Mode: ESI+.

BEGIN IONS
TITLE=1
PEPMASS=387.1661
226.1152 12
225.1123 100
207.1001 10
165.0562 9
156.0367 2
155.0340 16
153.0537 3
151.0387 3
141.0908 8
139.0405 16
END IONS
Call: Losses from the precursor: C6H10O5 to 225.1123. Small ions: 155.0340 C7H7O4+, 141.0908 C8H13O2+. Retention time: 308 s.

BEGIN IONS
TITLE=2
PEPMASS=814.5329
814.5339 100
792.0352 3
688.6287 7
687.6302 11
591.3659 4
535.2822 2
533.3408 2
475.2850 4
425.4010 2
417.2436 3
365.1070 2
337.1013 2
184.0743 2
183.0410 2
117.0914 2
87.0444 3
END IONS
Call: Ion formula probably C45H78NNaO8P+. Another ion of the same compound would help confirm this. Retention time: 639 s.

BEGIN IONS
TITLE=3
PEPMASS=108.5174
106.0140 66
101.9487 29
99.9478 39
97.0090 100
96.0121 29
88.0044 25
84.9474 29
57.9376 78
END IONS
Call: Likely inorganic or metal-containing ion. A better scan would help confirm this. Estimated probability 0.78. Retention time: 792 s.

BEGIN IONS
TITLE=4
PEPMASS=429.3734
429.3692 16 C29H49O2+ (precursor)
233.1538 8 C15H21O2+
219.1406 7
205.1215 13 C13H17O2+
203.1380 5
203.0538 8
201.1277 6 C14H17O+
191.1071 17 C12H15O2+
189.1241 8
177.0888 16
166.0935 10
165.0906 100 C10H13O2+
165.0558 5
163.1115 25 C11H15O+
151.0744 6
149.0971 8 C10H13O+
139.0776 7
80.9493 6
END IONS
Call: Ion formula C29H49O2+; adduct and structure open. Likely class: Prenol lipids. A better scan would help confirm this. Estimated probability 0.94. Retention time: 641 s.
Ranked candidates for C29H48O2 [M+H]+: C=C(C)CCCC(C)CCCC(C)CCCC1(C)CCc2c(C)c(O)c(C)c(C)c2O1, p=0.30; C=C(C)C(CCC(C)CCCC(C)C)CCC1(C)CCc2c(C)c(O)c(C)c(C)c2O1, p=0.03; other, p=0.67

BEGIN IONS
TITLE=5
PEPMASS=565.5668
565.5680 7 C36H73N2O2+ (precursor)
563.3812 2
365.1040 2
328.3401 7
327.3379 19 C20H43N2O+
312.3123 2
311.3115 31
310.3112 91 C20H40NO+
309.3260 18 C20H41N2+
300.3080 7
299.3048 25 C18H39N2O+
283.2836 21
282.2785 100 C18H36NO+
281.2955 19 C18H37N2+
203.0558 3
END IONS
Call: [M+H]+ of C36H72N2O2; a weak lead is N-[2-(hexadecanoylamino)ethyl]octadecanamide, CCCCCCCCCCCCCCCCCC(=O)NCCNC(=O)CCCCCCCCCCCCCCC or something close to it. Estimated probability 0.63. Retention time: 785 s.
Ranked candidates for C36H72N2O2 [M+H]+: N-[2-(hexadecanoylamino)ethyl]octadecanamide, CCCCCCCCCCCCCCCCCC(=O)NCCNC(=O)CCCCCCCCCCCCCCC, p=0.63; other, p=0.37

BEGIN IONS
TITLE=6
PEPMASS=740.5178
601.5146 11 C37H70NaO4+
600.5074 45
599.5039 100
599.4228 4 C37H60O4P+
598.4866 3
597.4841 4
366.1033 3
365.1042 3
337.2770 9
306.2805 7
264.2434 3
263.2348 10 C16H32NaO+
175.1501 3
163.1463 4
137.1365 3
123.1177 3
END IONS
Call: A weak lead: PE 34:1, C39H76NO8P, [M+Na]+. Another ion of the same compound would help confirm this. Estimated probability 0.60. Retention time: 644 s.

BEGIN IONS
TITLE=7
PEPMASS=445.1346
263.0930 2
239.0924 3
231.0526 3
221.0809 5 C12H13O4+
198.0839 12
197.0814 100 C10H13O4+
179.0708 14 C10H11O3+
159.0289 16 C6H7O5+
155.0356 2
145.0495 6 C6H9O4+
139.0405 2
129.0192 2
127.0396 13 C6H7O3+
123.0438 2
109.0288 8 C6H5O2+
105.0193 4
99.0444 3
97.0279 4
87.0079 2
85.0285 4 C4H5O2+
END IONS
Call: Likely formula C19H24O12 ([M+H]+, ion C19H25O12+). Estimated probability 0.87. Retention time: 252 s.

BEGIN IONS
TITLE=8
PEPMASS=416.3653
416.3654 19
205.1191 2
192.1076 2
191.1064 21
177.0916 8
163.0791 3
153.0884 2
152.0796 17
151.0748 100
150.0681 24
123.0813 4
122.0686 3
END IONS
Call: Ranked ion formulas (unconfirmed): C24H51NO2P+ (64% of fragment height). Retention time: 654 s.

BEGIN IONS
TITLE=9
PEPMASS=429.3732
429.3724 12 C29H49O2+ (precursor)
401.3350 2
289.2152 2
247.1665 3
233.1529 2
219.1363 7
215.1444 2
206.1260 3
205.1218 19 C13H17O2+
201.1256 3
191.1068 17 C12H15O2+
189.1285 2
178.0942 4
177.1273 4
177.0910 9 C11H13O2+
175.1142 5
166.0950 11
165.0908 100 C10H13O2+
165.0583 3
164.0830 15 C10H12O2+•
163.1118 14 C11H15O+
149.0959 15 C10H13O+
139.0760 3
137.0968 5 C9H13O+
136.0898 3
135.0786 3
121.1019 3
109.1002 3
END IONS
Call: Likely formula C29H48O2 ([M+H]+, ion C29H49O2+). Estimated probability 0.73. Retention time: 670 s.
Ranked candidates for C29H48O2 [M+H]+: C=C(C)CCCC(C)CCCC(C)CCCC1(C)CCc2c(C)c(O)c(C)c(C)c2O1, p=0.30; C=C(C)C(CCC(C)CCCC(C)C)CCC1(C)CCc2c(C)c(O)c(C)c(C)c2O1, p=0.03; other, p=0.67

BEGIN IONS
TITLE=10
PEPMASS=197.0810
197.0794 9 C10H13O4+ (precursor)
180.0744 3
179.0695 13 C10H11O3+
164.0467 2
156.0373 6
155.0337 58 C7H7O4+
153.0569 5
153.0188 16 C7H5O4+
151.0750 18 C9H11O2+
151.0396 4
150.0311 14 C8H6O3+•
140.0422 4
139.0383 100 C7H7O3+
137.0233 6 C7H5O3+
133.0656 3
127.0386 16 C6H7O3+
124.0495 8
123.0439 94 C7H7O2+
123.0165 4
115.0538 2
113.0571 4
111.0449 3
109.0632 4
107.0497 2
105.0711 5
95.0487 6 C6H7O+
81.0336 3
68.9978 3
END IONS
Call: Tentatively 1-(2,4,6-trihydroxyphenyl)butan-1-one, CCCC(=O)c1c(O)cc(O)cc1O (C10H12O4, [M+H]+). Estimated probability 0.53. Retention time: 233 s.
Ranked candidates for C10H12O4 [M+H]+: 1-(2,4,6-trihydroxyphenyl)butan-1-one, CCCC(=O)c1c(O)cc(O)cc1O, p=0.53; 2',4',5'-Trihydroxybutyrophenone, CCCC(=O)c1cc(O)c(O)cc1O, p=0.17; 1-(2,3,5-trihydroxyphenyl)butan-1-one, CCCC(=O)c1cc(O)cc(O)c1O, p=0.03; 1-(2,3,4-trihydroxyphenyl)butan-1-one, CCCC(=O)c1ccc(O)c(O)c1O, p=0.03; other, p=0.24

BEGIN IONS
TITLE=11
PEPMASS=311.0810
311.0813 18 C12H15N4O4S+ (precursor)
245.1034 11 C12H13N4O2+
230.0779 4
218.0251 5
173.0582 9
157.0793 7
157.0145 3
156.0769 100 C6H10N3O2+ (*Nc1cc(OC)nc(OC)n1)
156.0117 35 C6H6NO2S+ (*S(=O)(=O)c1ccc(N)cc1)
155.0683 8
154.0610 12 C6H8N3O2+ (*Nc1cc(OC)nc(OC)n1)
141.0523 4
127.0506 4
126.0659 2
125.0588 4
120.0570 2
110.0598 3
108.0443 37 C6H6NO+
92.0500 22 C6H6N+ (*c1ccc(N)cc1)
END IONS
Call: Likely Sulfadimethoxine, COc1cc(NS(=O)(=O)c2ccc(N)cc2)nc(OC)n1 (C12H14N4O4S, [M+H]+). Estimated probability 0.79. Retention time: 264 s.
Ranked candidates for C12H14N4O4S [M+H]+: Sulfadimethoxine, COc1cc(NS(=O)(=O)c2ccc(N)cc2)nc(OC)n1, p=0.79; sulphamoprine, COc1cc(OC)nc(NS(=O)(=O)c2ccc(N)cc2)n1, p=0.09; Sulfadoxine, COc1ncnc(NS(=O)(=O)c2ccc(N)cc2)c1OC, p=0.05; other, p=0.07

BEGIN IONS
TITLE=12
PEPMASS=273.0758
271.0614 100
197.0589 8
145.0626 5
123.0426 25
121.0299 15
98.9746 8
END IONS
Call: Ion formula probably C15H13O5+. Retention time: 216 s.

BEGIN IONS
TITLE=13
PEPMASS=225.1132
225.1097 11 C12H17O4+ (precursor)
207.1040 4
166.0588 6
165.0548 46 C9H9O3+
163.0373 4
156.0380 8
155.0345 96 C7H7O4+
155.0021 5
154.0188 3
153.0527 7
153.0210 11
151.0408 6
150.0312 4
148.0499 3
147.0410 5
141.0920 8 C8H13O2+
140.0408 7
139.0391 100 C7H7O3+
138.0634 5
137.0592 50 C8H9O2+
137.0262 3
127.0375 9
124.0281 3
123.0432 18 C7H7O2+
119.0488 10 C8H7O+
109.0640 4
109.0292 3
END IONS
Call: Tentatively 2,4,6-trihydroxyphenylhexan-1-one, CCCCCC(=O)c1c(O)cc(O)cc1O (C12H16O4, [M+H]+). Likely class: Organooxygen compounds. Estimated probability 0.62. Retention time: 280 s.
Ranked candidates for C12H16O4 [M+H]+: 2,4,6-trihydroxyphenylhexan-1-one, CCCCCC(=O)c1c(O)cc(O)cc1O, p=0.62; other, p=0.38

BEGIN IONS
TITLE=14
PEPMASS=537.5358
537.5364 4 C34H69N2O2+ (precursor)
535.3241 4
300.3096 4
299.3064 21 C18H39N2O+
283.2827 21
282.2791 100 C18H36NO+
281.2953 15 C18H37N2+
END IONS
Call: [M+H]+ of C34H68N2O2; a weak lead is N-[2-(hexadecanoylamino)ethyl]hexadecanamide, CCCCCCCCCCCCCCCC(=O)NCCNC(=O)CCCCCCCCCCCCCCC or something close to it. Estimated probability 0.68. Retention time: 718 s.
Ranked candidates for C34H68N2O2 [M+H]+: N-[2-(hexadecanoylamino)ethyl]hexadecanamide, CCCCCCCCCCCCCCCC(=O)NCCNC(=O)CCCCCCCCCCCCCCC, p=0.68; other, p=0.32

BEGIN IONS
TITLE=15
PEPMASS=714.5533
697.5430 4
696.5430 8 C40H74NO8+
535.4904 8
534.4887 21 C34H64NO3+
518.4925 6 C34H64NO2+
517.4802 9
516.4778 23 C34H62NO2+
505.4796 2
504.4791 6 C33H62NO2+
281.2686 3
280.2632 13 C18H34NO+
272.2589 5 C16H34NO2+
264.2632 2
263.2563 24
262.2532 100 C18H32N+
251.2570 2
250.2537 10 C17H32N+
245.2264 4 C18H29+
233.2281 4
END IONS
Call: A weak lead: HexCer 34:2;O3, C40H75NO9, [M+H]+. Estimated probability 0.53. Retention time: 597 s.

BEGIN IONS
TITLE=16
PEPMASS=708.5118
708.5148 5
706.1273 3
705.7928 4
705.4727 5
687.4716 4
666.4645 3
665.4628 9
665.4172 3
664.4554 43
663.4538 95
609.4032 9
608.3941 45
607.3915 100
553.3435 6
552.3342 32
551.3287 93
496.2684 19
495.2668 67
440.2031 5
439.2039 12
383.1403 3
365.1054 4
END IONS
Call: Ranked ion formulas (unconfirmed): C44H71NO4P+ (62% of fragment height). Losses from the precursor: C2H7N to 663.4538. Retention time: 712 s.

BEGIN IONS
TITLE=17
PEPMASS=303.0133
303.0132 100 C14H7O8+ (precursor)
286.0056 4
285.0032 28
276.0234 8
275.0189 45 C13H7O7+
259.0173 7
258.0118 7
257.0082 36
247.0237 17 C12H7O6+
231.0323 10
229.0130 10
219.0226 9
203.0287 4
201.0187 14
147.0440 4
137.0605 12
116.9872 5
98.9741 5
END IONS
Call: Likely Ellagic acid, O=c1oc2c(O)c(O)cc3c(=O)oc4c(O)c(O)cc1c4c23 (C14H6O8, [M+H]+). Estimated probability 0.81. Retention time: 222 s.
Ranked candidates for C14H6O8 [M+H]+: Ellagic acid, O=c1oc2c(O)c(O)cc3c(=O)oc4c(O)c(O)cc1c4c23, p=0.81; other, p=0.19

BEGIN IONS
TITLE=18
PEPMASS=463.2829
338.2764 30
337.2751 100 C21H37O3+
201.0535 5
183.0416 7 C5H12O5P+
161.1281 5
155.0118 9
135.1192 6
133.1023 5
127.0158 5 C2H8O4P+
119.0834 5
98.9842 11 H4O4P+
95.0866 8
81.0735 6
END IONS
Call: Likely formula C23H43O7P ([M+H]+, ion C23H44O7P+). A better scan would help confirm this. Estimated probability 0.91. Retention time: 452 s.
Ranked candidates for C23H43O7P [M+H]+: CCCCCC=CCC=CCCCCCCCC(=O)OCC(O)COP(=O)(O)OCC, p=0.45; CCCCCC=CCC=CCCCCCCCC(=O)OCC(O)COP(=O)(OC)OC (in silico), p=0.04; CCCCCC=CCC=CCCCCCCCC(=O)OC(CO)COP(=O)(O)OCC (in silico), p=0.03; other, p=0.48

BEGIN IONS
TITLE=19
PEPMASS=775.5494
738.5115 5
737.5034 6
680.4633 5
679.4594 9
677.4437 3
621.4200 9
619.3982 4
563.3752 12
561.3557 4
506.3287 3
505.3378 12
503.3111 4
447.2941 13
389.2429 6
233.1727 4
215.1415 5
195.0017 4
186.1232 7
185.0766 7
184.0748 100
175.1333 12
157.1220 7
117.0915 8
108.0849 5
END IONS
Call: Small ions: 157.1220 C9H17O2+, 117.0915 C6H13O2+. Retention time: 609 s.

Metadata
Source given for the study: food metagenome
MS platform: maXis
Sample: material: strawberry, self picked from field, washed and refrigerated; method: dilution 1x
Study: GFOP - subsets - Qemistree
